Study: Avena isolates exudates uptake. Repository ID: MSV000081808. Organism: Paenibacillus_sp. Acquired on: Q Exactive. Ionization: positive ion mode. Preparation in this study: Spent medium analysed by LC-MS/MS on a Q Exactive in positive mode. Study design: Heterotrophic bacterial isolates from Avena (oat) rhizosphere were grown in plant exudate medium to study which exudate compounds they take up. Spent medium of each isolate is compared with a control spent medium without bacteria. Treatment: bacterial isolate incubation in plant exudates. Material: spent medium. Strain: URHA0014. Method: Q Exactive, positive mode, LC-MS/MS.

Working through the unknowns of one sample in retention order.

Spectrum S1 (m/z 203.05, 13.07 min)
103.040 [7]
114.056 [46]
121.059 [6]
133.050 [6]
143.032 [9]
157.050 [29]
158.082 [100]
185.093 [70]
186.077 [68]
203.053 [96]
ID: Fragments with one fitting formula: 114.056 C5H8NO2+, 103.040 C4H7O3+.

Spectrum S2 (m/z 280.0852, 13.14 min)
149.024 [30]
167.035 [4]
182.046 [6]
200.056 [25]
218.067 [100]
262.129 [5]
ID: Unassigned.

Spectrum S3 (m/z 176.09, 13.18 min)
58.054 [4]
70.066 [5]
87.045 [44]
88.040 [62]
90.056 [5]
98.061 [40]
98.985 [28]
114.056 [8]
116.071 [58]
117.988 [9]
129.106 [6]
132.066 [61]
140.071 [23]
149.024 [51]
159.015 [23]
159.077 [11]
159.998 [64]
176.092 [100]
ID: Fragments with one fitting formula: 132.066 C5H10NO3+.

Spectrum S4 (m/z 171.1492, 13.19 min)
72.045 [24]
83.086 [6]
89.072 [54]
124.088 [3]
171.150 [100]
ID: Fragments with one fitting formula: 89.072 C3H9N2O+, 83.086 C6H11+, 72.045 C3H6NO+.

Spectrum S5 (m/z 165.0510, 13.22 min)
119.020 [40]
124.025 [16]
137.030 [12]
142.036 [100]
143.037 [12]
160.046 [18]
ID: Likely magnesium adduct ion: MgC6H9N2O2+. Estimated probability 0.94.

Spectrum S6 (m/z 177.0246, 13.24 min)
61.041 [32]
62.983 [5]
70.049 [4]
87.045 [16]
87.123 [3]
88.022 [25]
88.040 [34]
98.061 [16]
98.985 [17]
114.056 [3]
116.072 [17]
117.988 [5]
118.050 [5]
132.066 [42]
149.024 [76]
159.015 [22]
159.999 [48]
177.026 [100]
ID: Unknown.

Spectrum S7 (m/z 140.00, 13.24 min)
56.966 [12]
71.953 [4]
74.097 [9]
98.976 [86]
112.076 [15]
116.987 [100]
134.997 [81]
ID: Likely inorganic or metal-containing ion. Estimated probability 0.80.

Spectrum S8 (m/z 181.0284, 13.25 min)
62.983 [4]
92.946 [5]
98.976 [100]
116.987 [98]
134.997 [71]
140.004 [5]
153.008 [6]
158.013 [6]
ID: Likely inorganic or metal-containing ion. Estimated probability 0.80.

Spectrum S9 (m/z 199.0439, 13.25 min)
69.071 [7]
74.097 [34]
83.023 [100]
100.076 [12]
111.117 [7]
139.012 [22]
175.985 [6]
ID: Fragments with one fitting formula: 69.071 C5H9+.

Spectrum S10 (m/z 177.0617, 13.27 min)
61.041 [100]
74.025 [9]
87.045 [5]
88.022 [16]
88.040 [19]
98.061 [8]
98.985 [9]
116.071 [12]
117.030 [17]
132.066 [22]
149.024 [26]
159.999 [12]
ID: Fragments with one fitting formula: 74.025 C2H4NO2+. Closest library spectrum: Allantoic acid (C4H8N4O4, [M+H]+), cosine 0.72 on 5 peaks; too weak to name it.

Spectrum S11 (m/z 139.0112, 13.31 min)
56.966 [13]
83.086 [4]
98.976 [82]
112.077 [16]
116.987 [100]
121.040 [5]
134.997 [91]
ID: Likely inorganic or metal-containing ion. Possibly formed in the source. Estimated probability 0.80.

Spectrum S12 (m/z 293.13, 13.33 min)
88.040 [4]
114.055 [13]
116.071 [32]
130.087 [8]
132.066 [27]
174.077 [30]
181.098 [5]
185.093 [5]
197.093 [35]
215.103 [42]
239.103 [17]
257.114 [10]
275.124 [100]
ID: Fragments with one fitting formula: 132.066 C5H10NO3+, 116.071 C5H10NO2+, 114.055 C5H8NO2+.

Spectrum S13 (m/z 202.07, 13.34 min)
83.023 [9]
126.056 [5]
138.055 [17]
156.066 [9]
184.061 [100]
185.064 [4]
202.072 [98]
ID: Unknown.

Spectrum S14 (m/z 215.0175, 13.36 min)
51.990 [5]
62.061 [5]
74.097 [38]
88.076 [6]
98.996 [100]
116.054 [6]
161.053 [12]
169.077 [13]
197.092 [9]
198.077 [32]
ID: Unassigned.

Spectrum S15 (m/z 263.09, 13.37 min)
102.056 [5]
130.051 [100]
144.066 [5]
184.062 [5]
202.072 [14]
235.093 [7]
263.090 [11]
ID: Fragments with one fitting formula: 144.066 C6H10NO3+, 130.051 C5H8NO3+.
